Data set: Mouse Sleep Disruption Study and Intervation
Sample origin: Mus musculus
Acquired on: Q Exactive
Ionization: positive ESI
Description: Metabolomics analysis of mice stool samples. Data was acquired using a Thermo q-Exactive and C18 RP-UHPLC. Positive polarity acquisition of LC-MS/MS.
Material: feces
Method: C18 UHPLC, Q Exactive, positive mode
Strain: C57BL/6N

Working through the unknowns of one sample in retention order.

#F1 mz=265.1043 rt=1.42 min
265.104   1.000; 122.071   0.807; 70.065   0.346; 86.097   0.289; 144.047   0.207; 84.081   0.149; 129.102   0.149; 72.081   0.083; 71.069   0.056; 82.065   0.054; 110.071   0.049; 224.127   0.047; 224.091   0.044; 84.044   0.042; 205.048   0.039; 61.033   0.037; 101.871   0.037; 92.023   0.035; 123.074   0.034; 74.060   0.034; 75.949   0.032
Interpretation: Small ions: 86.097 C5H12N+, 84.081 C5H10N+, 84.044 C4H6NO+, 82.065 C5H8N+, 72.081 C4H10N+, 70.065 C4H8N+.

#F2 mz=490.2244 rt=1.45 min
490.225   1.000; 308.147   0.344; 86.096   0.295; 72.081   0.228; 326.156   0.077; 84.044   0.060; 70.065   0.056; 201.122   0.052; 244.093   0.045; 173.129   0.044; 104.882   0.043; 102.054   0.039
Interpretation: Tentative composition C21H33N5NaO7+. Another ion of the same compound would help confirm this.
Fragment ions: 70.065 C4H8N+ | 72.081 C4H10N+ | 84.044 C4H6NO+ | 86.096 C5H12N+ | 102.054 C4H8NO2+ | 201.122 C7H18N2NaO3+ | 490.225 C21H33N5NaO7+ (precursor)

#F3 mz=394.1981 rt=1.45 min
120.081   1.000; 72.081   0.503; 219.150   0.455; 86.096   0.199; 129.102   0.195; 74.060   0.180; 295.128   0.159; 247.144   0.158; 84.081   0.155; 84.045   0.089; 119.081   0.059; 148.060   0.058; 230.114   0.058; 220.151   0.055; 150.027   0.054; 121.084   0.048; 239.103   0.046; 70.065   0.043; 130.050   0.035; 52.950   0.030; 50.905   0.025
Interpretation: Ion C19H28N3O6+, likely [M+H]+ of C19H27N3O6; structure open. This scan alone may not settle the call.
Fragment ions: 70.065 C4H8N+ | 72.081 C4H10N+ | 74.060 C3H8NO+ | 84.045 C4H6NO+ | 84.081 C5H10N+ | 86.096 C5H12N+ | 119.081 C4H11N2O2+ | 120.081 C8H10N+ | 129.102 C6H13N2O+ | 148.060 C5H10NO4+ | 219.150 C13H19N2O+ (C6H9NO5 lost) | 230.114 C9H16N3O4+ (C10H12O2 lost) | 239.103 C11H15N2O4+ (C8H13NO2 lost) | 247.144 C14H19N2O2+ (C5H9NO4 lost) | 295.128 C14H19N2O5+ (C5H9NO lost)
Chance of each structure for C19H27N3O6 [M+H]+: 0.44 Val-Phe-Glu, CC(C)C(N)C(=O)NC(Cc1ccccc1)C(=O)NC(CCC(=O)O)C(=O)O | 0.56 none of these

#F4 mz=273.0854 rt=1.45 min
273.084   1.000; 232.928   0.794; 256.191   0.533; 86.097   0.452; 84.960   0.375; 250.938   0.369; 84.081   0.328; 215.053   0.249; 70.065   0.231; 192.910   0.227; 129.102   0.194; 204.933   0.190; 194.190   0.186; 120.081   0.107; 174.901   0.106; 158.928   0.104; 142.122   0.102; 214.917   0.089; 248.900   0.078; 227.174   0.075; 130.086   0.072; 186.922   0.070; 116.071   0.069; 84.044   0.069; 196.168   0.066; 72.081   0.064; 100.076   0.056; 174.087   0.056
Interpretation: Small ions: 120.081 C8H10N+, 116.071 C5H10NO2+, 86.097 C5H12N+, 84.081 C5H10N+, 84.044 C4H6NO+, 72.081 C4H10N+, 70.065 C4H8N+.

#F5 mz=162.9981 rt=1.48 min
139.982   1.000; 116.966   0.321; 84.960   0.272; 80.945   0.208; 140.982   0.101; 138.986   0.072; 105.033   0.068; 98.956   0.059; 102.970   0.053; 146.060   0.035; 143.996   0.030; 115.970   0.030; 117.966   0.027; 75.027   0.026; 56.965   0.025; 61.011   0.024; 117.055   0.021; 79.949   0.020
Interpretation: Reads as inorganic or metal-containing ion.

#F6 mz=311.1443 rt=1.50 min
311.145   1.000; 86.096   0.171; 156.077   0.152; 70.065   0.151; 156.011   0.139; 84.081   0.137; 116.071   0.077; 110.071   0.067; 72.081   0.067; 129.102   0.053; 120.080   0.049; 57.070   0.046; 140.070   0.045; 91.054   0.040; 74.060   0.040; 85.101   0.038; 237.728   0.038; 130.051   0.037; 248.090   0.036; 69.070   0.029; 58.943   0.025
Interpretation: Possibly a dimer of the ion at 156.077. Small ions: 130.051 C5H8NO3+, 120.080 C8H10N+, 116.071 C5H10NO2+, 91.054 C7H7+, 86.096 C5H12N+, 85.101 C6H13+, 84.081 C5H10N+, 74.060 C3H8NO+, 72.081 C4H10N+, 70.065 C4H8N+, 69.070 C5H9+, 57.070 C4H9+. Ranked ion formulas (unconfirmed): C11H23N2O8+ 0.21.

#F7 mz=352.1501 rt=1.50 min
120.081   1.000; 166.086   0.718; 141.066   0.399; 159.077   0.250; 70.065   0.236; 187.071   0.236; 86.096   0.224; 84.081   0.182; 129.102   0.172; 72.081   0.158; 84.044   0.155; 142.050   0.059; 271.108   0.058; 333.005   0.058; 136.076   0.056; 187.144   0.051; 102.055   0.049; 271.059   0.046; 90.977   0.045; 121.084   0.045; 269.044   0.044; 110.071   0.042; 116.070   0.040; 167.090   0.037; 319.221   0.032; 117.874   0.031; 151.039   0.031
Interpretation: Likely Glu-Gly-Phe, NC(CCC(=O)O)C(=O)NCC(=O)NC(Cc1ccccc1)C(=O)O or a close isomer (C16H21N3O6, [M+H]+).
Fragment ions: 70.065 C4H8N+ | 72.081 C4H10N+ | 84.044 C4H6NO+ | 84.081 C5H10N+ | 86.096 C5H12N+ | 102.055 C4H8NO2+ | 110.071 C5H8N3+ | 116.070 C5H10NO2+ | 120.081 C8H10N+ | 129.102 C6H13N2O+ | 136.076 C8H10NO+ | 141.066 C6H9N2O2+ | 142.050 C6H8NO3+ | 159.077 C6H11N2O3+ (C10H11NO3 lost) | 166.086 C9H12NO2+ (C7H10N2O4 lost) | 187.071 C7H11N2O4+ (C9H11NO2 lost) | 271.108 C15H15N2O3+ (CH7NO3 lost)
Chance of each structure for C16H21N3O6 [M+H]+: 0.73 Glu-Gly-Phe, NC(CCC(=O)O)C(=O)NCC(=O)NC(Cc1ccccc1)C(=O)O | 0.27 none of these

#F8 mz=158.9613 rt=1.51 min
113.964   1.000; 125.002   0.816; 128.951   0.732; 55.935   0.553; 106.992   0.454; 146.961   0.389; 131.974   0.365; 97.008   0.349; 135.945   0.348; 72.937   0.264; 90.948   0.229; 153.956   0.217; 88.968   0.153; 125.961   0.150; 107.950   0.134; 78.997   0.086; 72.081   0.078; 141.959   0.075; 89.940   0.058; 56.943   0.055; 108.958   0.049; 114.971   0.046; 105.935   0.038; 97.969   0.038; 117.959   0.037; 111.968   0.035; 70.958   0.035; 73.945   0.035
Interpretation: Reads as inorganic or metal-containing ion.

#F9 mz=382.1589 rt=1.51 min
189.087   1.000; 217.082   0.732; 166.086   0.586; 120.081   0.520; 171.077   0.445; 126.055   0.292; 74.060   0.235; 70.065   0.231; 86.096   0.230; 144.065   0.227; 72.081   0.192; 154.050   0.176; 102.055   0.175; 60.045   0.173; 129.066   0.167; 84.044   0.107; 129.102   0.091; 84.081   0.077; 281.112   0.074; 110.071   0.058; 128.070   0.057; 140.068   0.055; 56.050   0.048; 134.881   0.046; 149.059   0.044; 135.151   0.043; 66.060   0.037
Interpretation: [M+H]+ of C17H23N3O7; a weak lead is Asp-Thr-Phe, CC(O)C(NC(=O)C(N)CC(=O)O)C(=O)NC(Cc1ccccc1)C(=O)O or something close to it. Class: Polypeptides.
Fragment ions: 56.050 C3H6N+ | 60.045 C2H6NO+ | 70.065 C4H8N+ | 72.081 C4H10N+ | 74.060 C3H8NO+ | 84.044 C4H6NO+ | 84.081 C5H10N+ | 86.096 C5H12N+ | 102.055 C4H8NO2+ | 110.071 C5H8N3+ | 120.081 C8H10N+ | 126.055 C6H8NO2+ | 128.070 C6H10NO2+ | 129.066 C5H9N2O2+ | 129.102 C6H13N2O+ | 144.065 C6H10NO3+ | 154.050 C7H8NO3+ | 166.086 C9H12NO2+ | 171.077 C7H11N2O3+ | 189.087 C7H13N2O4+ (C10H11NO3 lost) | 217.082 C8H13N2O5+ (C9H11NO2 lost) | 281.112 C13H17N2O5+ (C4H7NO2 lost)
Chance of each structure for C17H23N3O7 [M+H]+: 0.13 Thr-Asp-Phe, CC(O)C(N)C(=O)NC(CC(=O)O)C(=O)NC(Cc1ccccc1)C(=O)O | 0.05 Asp-Thr-Phe, CC(O)C(NC(=O)C(N)CC(=O)O)C(=O)NC(Cc1ccccc1)C(=O)O | 0.82 none of these

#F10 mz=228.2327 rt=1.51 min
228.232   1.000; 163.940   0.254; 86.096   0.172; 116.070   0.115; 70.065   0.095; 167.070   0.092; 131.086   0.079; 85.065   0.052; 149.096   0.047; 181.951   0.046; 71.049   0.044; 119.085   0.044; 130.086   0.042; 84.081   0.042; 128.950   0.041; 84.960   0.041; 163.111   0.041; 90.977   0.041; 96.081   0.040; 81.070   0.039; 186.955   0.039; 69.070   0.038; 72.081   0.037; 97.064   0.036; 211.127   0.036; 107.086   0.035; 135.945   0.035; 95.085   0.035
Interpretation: Tentative composition C14H30NO+. This scan alone may not settle the call.

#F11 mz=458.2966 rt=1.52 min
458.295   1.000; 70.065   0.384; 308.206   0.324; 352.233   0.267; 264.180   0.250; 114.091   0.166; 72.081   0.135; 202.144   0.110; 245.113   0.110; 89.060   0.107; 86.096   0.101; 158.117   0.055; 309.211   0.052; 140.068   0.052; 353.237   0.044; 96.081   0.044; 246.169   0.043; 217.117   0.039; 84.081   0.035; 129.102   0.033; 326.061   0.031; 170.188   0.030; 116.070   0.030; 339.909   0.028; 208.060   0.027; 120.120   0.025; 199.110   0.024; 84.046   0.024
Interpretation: Tentative composition C21H40N5O6+.
Fragment ions: 70.065 C4H8N+ | 72.081 C4H10N+ | 84.081 C5H10N+ | 86.096 C5H12N+ | 96.081 C6H10N+ | 114.091 C6H12NO+ | 116.070 C5H10NO2+ | 129.102 C6H13N2O+ | 158.117 C8H16NO2+ | 202.144 C10H20NO3+ | 208.060 C10H10NO4+ | 217.117 C9H17N2O4+ | 245.113 C10H17N2O5+ | 352.233 C17H30N5O3+ (C4H10O3 lost) | 458.295 C21H40N5O6+ (precursor)

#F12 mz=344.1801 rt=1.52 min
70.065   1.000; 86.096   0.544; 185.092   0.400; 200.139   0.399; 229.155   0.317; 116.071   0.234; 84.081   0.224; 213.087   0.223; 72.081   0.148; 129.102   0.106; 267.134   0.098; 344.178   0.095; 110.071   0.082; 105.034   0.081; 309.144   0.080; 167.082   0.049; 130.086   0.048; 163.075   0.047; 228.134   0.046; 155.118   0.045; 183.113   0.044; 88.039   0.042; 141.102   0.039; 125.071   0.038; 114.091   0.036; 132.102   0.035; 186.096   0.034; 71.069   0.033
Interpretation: [M+H]+ of C15H25N3O6; a weak lead is Asp-Pro-Ile, CCC(C)C(NC(=O)C1CCCN1C(=O)C(N)CC(=O)O)C(=O)O or something close to it.
Fragment ions: 70.065 C4H8N+ | 72.081 C4H10N+ | 84.081 C5H10N+ | 86.096 C5H12N+ | 88.039 C3H6NO2+ | 105.034 C7H5O+ | 110.071 C5H8N3+ | 116.071 C5H10NO2+ | 129.102 C6H13N2O+ | 130.086 C6H12NO2+ | 155.118 C8H15N2O+ (C7H11NO5 lost) | 163.075 C10H11O2+ (C5H15N3O4 lost) | 167.082 C8H11N2O2+ (C7H15NO4 lost) | 183.113 C9H15N2O2+ (C6H11NO4 lost) | 185.092 C8H13N2O3+ (C7H13NO3 lost) | 200.139 C9H18N3O2+ (C6H8O4 lost) | 213.087 C9H13N2O4+ (C6H13NO2 lost) | 228.134 C10H18N3O3+ (C5H8O3 lost) | 229.155 C11H21N2O3+ (C4H5NO3 lost) | 267.134 C13H19N2O4+ (C2H7NO2 lost) | 309.144 C15H21N2O5+ (H2O + NH3 lost) | 344.178 C15H26N3O6+ (precursor)
Chance of each structure for C15H25N3O6 [M+H]+: 0.24 Asp-Pro-Ile, CCC(C)C(NC(=O)C1CCCN1C(=O)C(N)CC(=O)O)C(=O)O | 0.16 Asp-Pro-Leu, CC(C)CC(NC(=O)C1CCCN1C(=O)C(N)CC(=O)O)C(=O)O | 0.60 none of these

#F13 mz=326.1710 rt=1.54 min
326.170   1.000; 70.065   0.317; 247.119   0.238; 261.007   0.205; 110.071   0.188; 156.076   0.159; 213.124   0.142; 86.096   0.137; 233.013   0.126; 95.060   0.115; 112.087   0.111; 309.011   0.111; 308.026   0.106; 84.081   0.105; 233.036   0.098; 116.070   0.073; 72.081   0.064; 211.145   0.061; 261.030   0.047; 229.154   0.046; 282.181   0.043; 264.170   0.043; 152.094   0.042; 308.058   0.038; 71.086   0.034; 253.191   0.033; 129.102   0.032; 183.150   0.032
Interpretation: Ion C15H24N3O5+, likely [M+H]+ of C15H23N3O5; structure open. This scan alone may not settle the call.
Fragment ions: 70.065 C4H8N+ | 71.086 C5H11+ | 72.081 C4H10N+ | 84.081 C5H10N+ | 86.096 C5H12N+ | 95.060 C5H7N2+ | 110.071 C5H8N3+ | 112.087 C5H10N3+ | 116.070 C5H10NO2+ | 129.102 C6H13N2O+ (C9H11NO4 lost) | 152.094 C8H12N2O+• | 156.076 C6H10N3O2+ (C9H14O3 lost) | 183.150 C10H19N2O+ (C5H5NO4 lost) | 211.145 C11H19N2O2+ (C4H5NO3 lost) | 213.124 C10H17N2O3+ (C5H7NO2 lost) | 229.154 C11H21N2O3+ (C4H3NO2 lost) | 247.119 C14H17NO3+• | 264.170 C14H22N3O2+ (CH2O3 lost) | 282.181 C14H24N3O3+ (CO2 lost) | 326.170 C15H24N3O5+ (precursor)

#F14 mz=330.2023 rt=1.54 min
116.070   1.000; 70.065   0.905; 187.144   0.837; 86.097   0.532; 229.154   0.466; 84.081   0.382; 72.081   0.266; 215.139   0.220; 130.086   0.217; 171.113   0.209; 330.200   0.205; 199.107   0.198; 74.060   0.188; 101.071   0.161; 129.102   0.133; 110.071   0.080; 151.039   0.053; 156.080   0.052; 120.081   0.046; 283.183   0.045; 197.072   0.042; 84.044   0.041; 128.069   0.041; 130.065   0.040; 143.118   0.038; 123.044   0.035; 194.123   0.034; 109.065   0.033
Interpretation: Ion C15H28N3O5+, likely [M+H]+ of C15H27N3O5; structure open. Class: Carboxylic acids and derivatives.
Fragment ions: 70.065 C4H8N+ | 72.081 C4H10N+ | 74.060 C3H8NO+ | 84.044 C4H6NO+ | 84.081 C5H10N+ | 86.097 C5H12N+ | 101.071 C4H9N2O+ | 110.071 C5H8N3+ | 116.070 C5H10NO2+ | 120.081 C8H10N+ | 128.069 C6H10NO2+ | 129.102 C6H13N2O+ | 130.065 C9H8N+ | 130.086 C6H12NO2+ | 151.039 C8H7O3+ (C7H21N3O2 lost) | 156.080 C11H10N+ (C4H18N2O5 lost) | 171.113 C8H15N2O2+ (C7H13NO3 lost) | 187.144 C9H19N2O2+ (C6H9NO3 lost) | 199.107 C9H15N2O3+ (C6H13NO2 lost) | 215.139 C10H19N2O3+ (C5H9NO2 lost) | 229.154 C11H21N2O3+ (C4H7NO2 lost) | 330.200 C15H28N3O5+ (precursor)
Chance of each structure for C15H27N3O5 [M+H]+: 0.18 Thr-Ile-Pro, CCC(C)C(NC(=O)C(N)C(C)O)C(=O)N1CCCC1C(=O)O | 0.04 Thr-Pro-Ile, CCC(C)C(NC(=O)C1CCCN1C(=O)C(N)C(C)O)C(=O)O | 0.78 none of these

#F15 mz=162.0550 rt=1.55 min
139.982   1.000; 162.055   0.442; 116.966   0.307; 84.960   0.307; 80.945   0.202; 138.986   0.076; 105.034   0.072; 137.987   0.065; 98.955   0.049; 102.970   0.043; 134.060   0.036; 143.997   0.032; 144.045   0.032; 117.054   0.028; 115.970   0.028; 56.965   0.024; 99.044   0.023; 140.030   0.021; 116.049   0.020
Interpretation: Tentative composition C9H8NO2+. Possibly formed in the source. Some main peaks are unassigned, so the spectrum may be mixed.

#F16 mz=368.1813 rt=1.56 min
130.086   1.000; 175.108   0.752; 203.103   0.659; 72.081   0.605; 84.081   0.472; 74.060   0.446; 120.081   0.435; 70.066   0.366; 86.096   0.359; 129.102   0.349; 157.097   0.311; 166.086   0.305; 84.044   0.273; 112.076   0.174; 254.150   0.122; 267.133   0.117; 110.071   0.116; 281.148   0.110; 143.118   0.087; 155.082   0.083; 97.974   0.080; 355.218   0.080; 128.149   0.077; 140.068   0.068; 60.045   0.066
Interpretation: [M+H]+ of C17H25N3O6; a weak lead is Thr-Thr-Phe, CC(O)C(N)C(=O)NC(C(=O)NC(Cc1ccccc1)C(=O)O)C(C)O or something close to it. Class: Polypeptides.
Fragment ions: 60.045 C2H6NO+ | 70.066 C4H8N+ | 72.081 C4H10N+ | 74.060 C3H8NO+ | 84.044 C4H6NO+ | 84.081 C5H10N+ | 86.096 C5H12N+ | 110.071 C5H8N3+ | 112.076 C6H10NO+ | 120.081 C8H10N+ | 129.102 C6H13N2O+ | 130.086 C6H12NO2+ | 143.118 C7H15N2O+ | 155.082 C7H11N2O2+ | 157.097 C7H13N2O2+ | 166.086 C9H12NO2+ | 175.108 C7H15N2O3+ (C10H11NO3 lost) | 203.103 C8H15N2O4+ (C9H11NO2 lost) | 254.150 C12H20N3O3+ (C5H6O3 lost) | 267.133 C13H19N2O4+ (C4H7NO2 lost) | 281.148 C14H21N2O4+ (C3H5NO2 lost)
Chance of each structure for C17H25N3O6 [M+H]+: 0.67 Thr-Thr-Phe, CC(O)C(N)C(=O)NC(C(=O)NC(Cc1ccccc1)C(=O)O)C(C)O | 0.33 none of these

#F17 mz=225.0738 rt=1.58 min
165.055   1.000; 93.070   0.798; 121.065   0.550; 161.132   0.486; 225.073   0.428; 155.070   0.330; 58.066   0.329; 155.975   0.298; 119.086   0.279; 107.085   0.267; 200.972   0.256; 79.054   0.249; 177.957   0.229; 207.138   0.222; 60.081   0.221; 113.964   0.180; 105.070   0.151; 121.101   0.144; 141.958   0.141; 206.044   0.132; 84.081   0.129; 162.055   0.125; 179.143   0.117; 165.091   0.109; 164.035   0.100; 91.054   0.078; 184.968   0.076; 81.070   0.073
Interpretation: Small ions: 121.101 C9H13+, 107.085 C8H11+, 105.070 C8H9+, 93.070 C7H9+, 91.054 C7H7+, 81.070 C6H9+, 79.054 C6H7+, 60.081 C3H10N+, 58.066 C3H8N+.

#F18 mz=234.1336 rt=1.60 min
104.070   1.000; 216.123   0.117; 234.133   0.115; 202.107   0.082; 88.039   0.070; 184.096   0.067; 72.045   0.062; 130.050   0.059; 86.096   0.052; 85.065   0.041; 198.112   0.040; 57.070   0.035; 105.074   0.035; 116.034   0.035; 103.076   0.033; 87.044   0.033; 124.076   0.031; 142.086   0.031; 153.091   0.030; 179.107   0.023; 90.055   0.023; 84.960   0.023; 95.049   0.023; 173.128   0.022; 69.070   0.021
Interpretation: [M+H]+ of C10H19NO5; best candidate, uncertain: Methyl pantothenate, COC(=O)CCNC(=O)C(O)C(C)(C)CO. Class: Carboxylic acids and derivatives.
Fragment ions: 72.045 C3H6NO+ (C7H14O4 lost) | 85.065 C5H9O+ (C5H11NO4 lost) | 86.096 C5H12N+ (C5H8O5 lost) | 88.039 C3H6NO2+ (C7H14O3 lost) | 104.070 C4H10NO2+ (C6H10O3 lost) | 130.050 C5H8NO3+ (C5H12O2 lost) | 184.096 C9H14NO3+ (CH6O2 lost) | 202.107 C9H16NO4+ (CH4O lost) | 216.123 C10H18NO4+ (H2O lost) | 234.133 C10H20NO5+ (precursor)
Chance of each structure for C10H19NO5 [M+H]+: 0.65 Methyl pantothenate, COC(=O)CCNC(=O)C(O)C(C)(C)CO | 0.35 none of these

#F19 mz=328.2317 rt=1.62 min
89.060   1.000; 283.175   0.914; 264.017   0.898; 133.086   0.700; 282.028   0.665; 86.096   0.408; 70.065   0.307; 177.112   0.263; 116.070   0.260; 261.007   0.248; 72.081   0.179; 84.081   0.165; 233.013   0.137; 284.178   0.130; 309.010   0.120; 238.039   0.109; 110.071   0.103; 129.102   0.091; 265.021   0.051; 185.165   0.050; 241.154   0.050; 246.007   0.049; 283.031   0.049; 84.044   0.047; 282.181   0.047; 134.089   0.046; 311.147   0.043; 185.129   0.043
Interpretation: Tentative composition C14H34NO7+.
Fragment ions: 89.060 C4H9O2+ | 133.086 C6H13O3+ (C8H21NO4 lost) | 177.112 C8H17O4+ (C6H17NO3 lost) | 283.175 C12H27O7+ (C2H7N lost)
